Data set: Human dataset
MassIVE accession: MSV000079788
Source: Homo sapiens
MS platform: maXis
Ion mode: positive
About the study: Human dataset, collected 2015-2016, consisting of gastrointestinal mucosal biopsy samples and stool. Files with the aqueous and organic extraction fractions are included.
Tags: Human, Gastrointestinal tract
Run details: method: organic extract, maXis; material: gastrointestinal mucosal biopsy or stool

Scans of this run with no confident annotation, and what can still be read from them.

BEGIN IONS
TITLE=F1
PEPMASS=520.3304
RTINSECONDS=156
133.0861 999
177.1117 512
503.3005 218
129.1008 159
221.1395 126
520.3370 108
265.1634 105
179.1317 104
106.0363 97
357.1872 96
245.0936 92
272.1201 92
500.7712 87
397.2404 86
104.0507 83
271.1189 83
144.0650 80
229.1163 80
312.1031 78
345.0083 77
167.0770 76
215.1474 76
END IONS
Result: [M+NH4]+ of C22H46O12, probably undecaethylene glycol, OCCOCCOCCOCCOCCOCCOCCOCCOCCOCCOCCO. Class: Organooxygen compounds. Confidence 0.85.
Peak formulas, by exact mass: 133.0861: C6H13O3+ (piece *CCOCCOCCO); 177.1117: C8H17O4+ (piece *CCOCCOCCOCCO); 221.1395: C10H21O5+ (piece *CCOCCOCCOCCOCCO); 265.1634: C12H25O6+ (piece *CCOCCOCCOCCOCCOCCO); 503.3005: C22H47O12+; 520.3370: C22H50NO12+ precursor
Chance of each structure for C22H46O12 [M+NH4]+: undecaethylene glycol, OCCOCCOCCOCCOCCOCCOCCOCCOCCOCCOCCO, p=85%; not listed, p=15%

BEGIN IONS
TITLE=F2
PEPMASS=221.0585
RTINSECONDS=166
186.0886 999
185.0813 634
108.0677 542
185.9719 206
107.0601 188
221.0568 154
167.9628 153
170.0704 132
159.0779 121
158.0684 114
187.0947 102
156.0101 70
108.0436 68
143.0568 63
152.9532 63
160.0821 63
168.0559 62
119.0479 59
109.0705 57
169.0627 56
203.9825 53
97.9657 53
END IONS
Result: Ion C10H10ClN4+, likely [M+H]+ of C10H9ClN4; structure open. Confidence 0.82.
Peak formulas, by exact mass: 107.0601: C6H7N2+; 170.0704: C10H8N3+; 185.0813: C10H9N4+; 221.0568: C10H10ClN4+ precursor

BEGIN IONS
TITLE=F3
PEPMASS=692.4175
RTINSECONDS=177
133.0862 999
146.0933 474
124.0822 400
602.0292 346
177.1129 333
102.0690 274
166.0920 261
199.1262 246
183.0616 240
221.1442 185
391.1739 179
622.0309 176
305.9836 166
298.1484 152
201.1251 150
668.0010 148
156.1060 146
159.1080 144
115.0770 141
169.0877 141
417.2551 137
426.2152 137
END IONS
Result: Best ion formula, uncertain: C42H54N5O4+. A better scan would help confirm this. Confidence 0.75.
Peak formulas, by exact mass: 298.1484: C12H20N5O4+; 391.1739: C22H23N4O3+

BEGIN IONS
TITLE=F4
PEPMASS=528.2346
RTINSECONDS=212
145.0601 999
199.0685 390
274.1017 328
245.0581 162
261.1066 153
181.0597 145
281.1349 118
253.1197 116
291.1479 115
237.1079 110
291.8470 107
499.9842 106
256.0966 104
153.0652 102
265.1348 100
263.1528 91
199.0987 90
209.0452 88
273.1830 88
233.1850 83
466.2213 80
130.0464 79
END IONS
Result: Ion C24H38N3O8S+, likely [M+H]+ of C24H37N3O8S; structure open. Class: Carboxylic acids and derivatives. A better scan would help confirm this. Confidence 0.88.
Peak formulas, by exact mass: 145.0601: C5H9N2O3+; 153.0652: C7H9N2O2+; 181.0597: C8H9N2O3+; 209.0452: C10H9O5+; 233.1850: C11H25N2O3+; 237.1079: C8H17N2O6+; 263.1528: C18H19N2+; 273.1830: C18H25O2+
Chance of each structure for C24H37N3O8S [M+H]+: CC(C)(C)c1cc(S(=O)CC(NC(=O)CCC(N)C(=O)O)C(=O)NCC(=O)O)cc(C(C)(C)C)c1O (in silico), p=17%; not listed, p=83%

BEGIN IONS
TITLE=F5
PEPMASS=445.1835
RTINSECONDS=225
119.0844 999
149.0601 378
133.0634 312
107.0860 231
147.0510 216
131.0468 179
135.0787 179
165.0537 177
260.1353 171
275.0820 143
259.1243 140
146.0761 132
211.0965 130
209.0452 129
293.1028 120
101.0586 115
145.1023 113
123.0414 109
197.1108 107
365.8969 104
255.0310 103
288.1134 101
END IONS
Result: Best ion formula, uncertain: C24H29O8+. Confidence 0.53.
Peak formulas, by exact mass: 101.0586: C5H9O2+; 107.0860: C8H11+; 119.0844: C9H11+; 133.0634: C9H9O+; 149.0601: C9H9O2+; 165.0537: C9H9O3+; 209.0452: C10H9O5+; 211.0965: C11H15O4+; 293.1028: C15H17O6+
Chance of each structure: Loxothyrin A, C=C1C(=O)C23CC1CC(O)C2C1(COC3=O)C(OC(C)=O)CCC(C)(COC(C)=O)C1C=O as [M+H-H2O]+, p=7%; Cc1ccc(C2OC3COC(c4ccc(C)c(C(=O)O)c4)OC3C(C(O)CO)O2)cc1C as [M+H]+ (in silico), p=5%; Cc1ccc(C2OC3COC(c4ccc(C(=O)O)c(C)c4)OC3C(C(O)CO)O2)cc1C as [M+H]+ (in silico), p=3%; not listed, p=85%

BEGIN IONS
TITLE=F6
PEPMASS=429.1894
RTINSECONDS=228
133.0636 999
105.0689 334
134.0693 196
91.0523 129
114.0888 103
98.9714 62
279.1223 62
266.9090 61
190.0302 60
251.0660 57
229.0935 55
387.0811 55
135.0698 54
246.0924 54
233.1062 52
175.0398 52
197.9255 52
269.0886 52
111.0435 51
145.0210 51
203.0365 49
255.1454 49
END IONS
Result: Best ion formula, uncertain: C24H29O7+. Confidence 0.88.
Peak formulas, by exact mass: 105.0689: C8H9+; 111.0435: C6H7O2+; 133.0636: C9H9O+; 175.0398: C10H7O3+; 279.1223: C15H19O5+

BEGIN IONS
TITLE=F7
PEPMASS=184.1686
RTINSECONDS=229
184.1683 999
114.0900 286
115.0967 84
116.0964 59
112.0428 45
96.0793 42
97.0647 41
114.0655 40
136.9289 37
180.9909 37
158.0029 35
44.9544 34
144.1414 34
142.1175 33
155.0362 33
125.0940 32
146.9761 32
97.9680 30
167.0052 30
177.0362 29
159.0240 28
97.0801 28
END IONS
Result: Ion C11H22NO+, likely [M+H]+ of C11H21NO; structure open.

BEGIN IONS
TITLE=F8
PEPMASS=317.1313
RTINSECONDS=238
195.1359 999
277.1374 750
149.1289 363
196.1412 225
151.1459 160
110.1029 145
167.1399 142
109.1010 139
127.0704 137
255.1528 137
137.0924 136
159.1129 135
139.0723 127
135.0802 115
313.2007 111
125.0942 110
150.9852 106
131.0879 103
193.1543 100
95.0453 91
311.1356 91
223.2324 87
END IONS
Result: By mass alone: 109.1010 C8H13+. No formula scored well. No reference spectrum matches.

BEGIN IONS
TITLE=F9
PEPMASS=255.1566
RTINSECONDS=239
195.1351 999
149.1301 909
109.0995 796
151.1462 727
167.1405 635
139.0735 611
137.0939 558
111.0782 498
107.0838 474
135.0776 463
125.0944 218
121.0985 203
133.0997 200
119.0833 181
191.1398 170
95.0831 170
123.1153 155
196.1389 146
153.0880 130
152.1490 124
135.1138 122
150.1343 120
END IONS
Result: Best ion formula, uncertain: C14H23O4+. A better scan would help confirm this. Much of the strong signal is not assigned to this ion.

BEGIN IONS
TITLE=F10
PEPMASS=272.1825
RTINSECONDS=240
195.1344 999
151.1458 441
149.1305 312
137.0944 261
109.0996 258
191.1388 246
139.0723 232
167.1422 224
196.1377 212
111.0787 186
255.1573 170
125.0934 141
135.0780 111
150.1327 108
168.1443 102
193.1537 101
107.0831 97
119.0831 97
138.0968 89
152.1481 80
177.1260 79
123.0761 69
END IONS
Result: Best ion formula, uncertain: C14H26NO4+. Another ion of the same compound would help confirm this. Much of the strong signal is not assigned to this ion.

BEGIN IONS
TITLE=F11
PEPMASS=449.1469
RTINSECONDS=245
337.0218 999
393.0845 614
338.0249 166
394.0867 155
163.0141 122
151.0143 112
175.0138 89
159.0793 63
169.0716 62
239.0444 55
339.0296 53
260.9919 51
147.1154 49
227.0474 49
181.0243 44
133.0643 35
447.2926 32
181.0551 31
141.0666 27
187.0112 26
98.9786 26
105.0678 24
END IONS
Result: Best ion formula, uncertain: C19H31O8P2+. A better scan would help confirm this. Confidence 0.70.
Peak formulas, by exact mass: 147.1154: C11H15+; 151.0143: C4H8O4P+; 159.0793: C11H11O+; 163.0141: C5H8O4P+; 175.0138: C6H8O4P+; 181.0243: C5H10O5P+; 260.9919: C5H11O8P2+; 337.0218: C11H15O8P2+; 393.0845: C15H23O8P2+
Chance of each structure for C19H30O8P2 [M+H]+: CC(C)(C)c1ccc(OP2(=O)OCC3(COP(=O)(O)OC3)CO2)c(C(C)(C)C)c1, p=32%; not listed, p=68%

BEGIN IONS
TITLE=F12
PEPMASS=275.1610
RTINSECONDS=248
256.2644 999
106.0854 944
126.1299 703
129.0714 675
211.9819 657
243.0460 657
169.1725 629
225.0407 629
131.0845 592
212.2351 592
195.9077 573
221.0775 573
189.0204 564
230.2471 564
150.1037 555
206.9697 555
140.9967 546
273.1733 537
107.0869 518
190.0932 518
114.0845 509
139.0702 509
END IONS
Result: Best ion formula, uncertain: C12H23N2O5+. This spectrum alone may not be enough to confirm it.

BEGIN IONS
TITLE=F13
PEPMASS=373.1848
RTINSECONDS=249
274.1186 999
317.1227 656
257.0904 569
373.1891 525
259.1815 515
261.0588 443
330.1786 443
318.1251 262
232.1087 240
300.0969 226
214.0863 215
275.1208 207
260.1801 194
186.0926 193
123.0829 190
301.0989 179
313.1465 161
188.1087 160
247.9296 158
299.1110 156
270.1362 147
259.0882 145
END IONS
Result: Ion C19H25N4O4+, likely [M+H]+ of C19H24N4O4; structure open. A better scan would help confirm this. Confidence 0.80.
Peak formulas, by exact mass: 214.0863: C13H12NO2+; 257.0904: C14H13N2O3+; 259.1815: C16H23N2O+; 274.1186: C14H16N3O3+; 299.1110: C15H15N4O3+; 300.0969: C15H14N3O4+; 317.1227: C15H17N4O4+; 330.1786: C18H24N3O3+; 373.1891: C19H25N4O4+ precursor

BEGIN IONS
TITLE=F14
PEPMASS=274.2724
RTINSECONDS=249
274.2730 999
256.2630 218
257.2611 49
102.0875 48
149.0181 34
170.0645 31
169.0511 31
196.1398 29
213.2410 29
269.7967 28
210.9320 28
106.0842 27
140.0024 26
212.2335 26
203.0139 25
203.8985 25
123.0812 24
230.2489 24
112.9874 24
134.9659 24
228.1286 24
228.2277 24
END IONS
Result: Best ion formula, uncertain: C16H36NO2+.

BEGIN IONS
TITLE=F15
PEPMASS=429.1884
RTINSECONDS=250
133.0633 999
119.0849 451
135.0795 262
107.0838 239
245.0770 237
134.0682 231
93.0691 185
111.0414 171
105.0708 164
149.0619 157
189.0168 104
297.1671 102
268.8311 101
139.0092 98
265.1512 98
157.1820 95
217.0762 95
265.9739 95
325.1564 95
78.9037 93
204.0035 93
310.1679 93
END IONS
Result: Best ion formula, uncertain: C24H29O7+. A better scan would help confirm this. Confidence 0.90.
Peak formulas, by exact mass: 93.0691: C7H9+; 105.0708: C8H9+; 119.0849: C9H11+; 133.0633: C9H9O+; 135.0795: C9H11O+; 297.1671: C16H25O5+

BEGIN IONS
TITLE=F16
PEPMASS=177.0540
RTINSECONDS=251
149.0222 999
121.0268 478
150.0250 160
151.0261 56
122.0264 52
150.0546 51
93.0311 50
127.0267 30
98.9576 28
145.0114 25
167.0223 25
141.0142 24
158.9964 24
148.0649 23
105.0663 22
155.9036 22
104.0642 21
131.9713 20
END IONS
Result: Ion formula C10H9O3+; adduct and structure open. A better scan would help confirm this. Confidence 0.98.
Peak formulas, by exact mass: 121.0268: C7H5O2+; 149.0222: C8H5O3+
Chance of each structure for C10H10O4 [M+H-H2O]+: Monoethyl phthalate, CCOC(=O)c1ccccc1C(=O)O, p=32%; not listed, p=68%

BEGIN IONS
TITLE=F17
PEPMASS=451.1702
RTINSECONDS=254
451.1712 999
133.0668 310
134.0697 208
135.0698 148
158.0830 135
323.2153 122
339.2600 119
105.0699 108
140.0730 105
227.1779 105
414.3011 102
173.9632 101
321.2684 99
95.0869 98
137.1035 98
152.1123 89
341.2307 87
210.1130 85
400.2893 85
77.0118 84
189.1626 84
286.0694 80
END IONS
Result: Best ion formula, uncertain: C24H28NaO7+. Another ion of the same compound would help confirm this.

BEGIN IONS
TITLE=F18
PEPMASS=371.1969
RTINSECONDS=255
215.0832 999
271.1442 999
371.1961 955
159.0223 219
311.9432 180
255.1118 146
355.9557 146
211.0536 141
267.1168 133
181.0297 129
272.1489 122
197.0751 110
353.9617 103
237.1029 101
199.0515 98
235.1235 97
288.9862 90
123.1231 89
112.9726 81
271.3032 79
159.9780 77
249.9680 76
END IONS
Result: Ion formula C21H27N2O4+; adduct and structure open. A better scan would help confirm this.

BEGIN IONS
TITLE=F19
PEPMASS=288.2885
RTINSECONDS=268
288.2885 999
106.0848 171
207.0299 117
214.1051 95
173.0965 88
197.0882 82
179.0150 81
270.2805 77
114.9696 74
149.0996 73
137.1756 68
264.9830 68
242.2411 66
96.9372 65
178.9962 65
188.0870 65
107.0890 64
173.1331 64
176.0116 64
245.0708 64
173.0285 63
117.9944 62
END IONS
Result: Best ion formula, uncertain: C17H38NO2+.

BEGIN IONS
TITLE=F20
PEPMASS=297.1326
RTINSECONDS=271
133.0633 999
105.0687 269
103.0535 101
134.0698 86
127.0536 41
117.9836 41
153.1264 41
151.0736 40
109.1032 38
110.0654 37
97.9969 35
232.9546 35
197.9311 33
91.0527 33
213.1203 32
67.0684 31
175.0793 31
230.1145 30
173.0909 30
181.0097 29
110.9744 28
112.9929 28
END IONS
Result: Best ion formula, uncertain: C15H21O6+. Confidence 0.52.
Peak formulas, by exact mass: 103.0535: C8H7+; 105.0687: C8H9+; 127.0536: C10H7+; 133.0633: C9H9O+; 153.1264: C10H17O+

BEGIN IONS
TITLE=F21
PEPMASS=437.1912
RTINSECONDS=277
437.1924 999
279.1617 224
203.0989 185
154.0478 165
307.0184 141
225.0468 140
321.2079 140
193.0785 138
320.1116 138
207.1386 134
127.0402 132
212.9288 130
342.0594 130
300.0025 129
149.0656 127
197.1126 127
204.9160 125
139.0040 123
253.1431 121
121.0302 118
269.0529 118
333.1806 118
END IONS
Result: Best ion formula, uncertain: C24H30NaO6+. A better scan would help confirm this. Much of the strong signal is not assigned to this ion.

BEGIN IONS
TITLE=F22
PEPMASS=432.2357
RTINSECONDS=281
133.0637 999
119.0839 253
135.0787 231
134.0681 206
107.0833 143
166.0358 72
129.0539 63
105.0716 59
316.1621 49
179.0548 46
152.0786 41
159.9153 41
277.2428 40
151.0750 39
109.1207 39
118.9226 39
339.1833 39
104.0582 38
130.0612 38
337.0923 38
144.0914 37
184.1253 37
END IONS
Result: Ion C24H34NO6+, likely [M+NH4]+ of C24H30O6; structure open. A better scan would help confirm this. Confidence 0.91.
Peak formulas, by exact mass: 119.0839: C9H11+; 129.0539: C6H9O3+; 133.0637: C9H9O+; 135.0787: C9H11O+; 179.0548: C6H11O6+
Chance of each structure for C24H30O6 [M+NH4]+: Dimethyldibenzylidene sorbitol, Cc1ccc(C2OC3COC(c4ccc(C)c(C)c4)OC3C(C(O)CO)O2)cc1C, p=20%; Cc1ccc(C2OCC(C(O)C(O)C3COC(c4ccc(C)c(C)c4)O3)O2)cc1C, p=6%; CCc1ccc(C2OC3COC(c4ccc(CC)cc4)OC3C(C(O)CO)O2)cc1, p=6%; Cc1cc(C)cc(C2OC3COC(c4cc(C)cc(C)c4)OC3C(C(O)CO)O2)c1, p=5%; not listed, p=63%
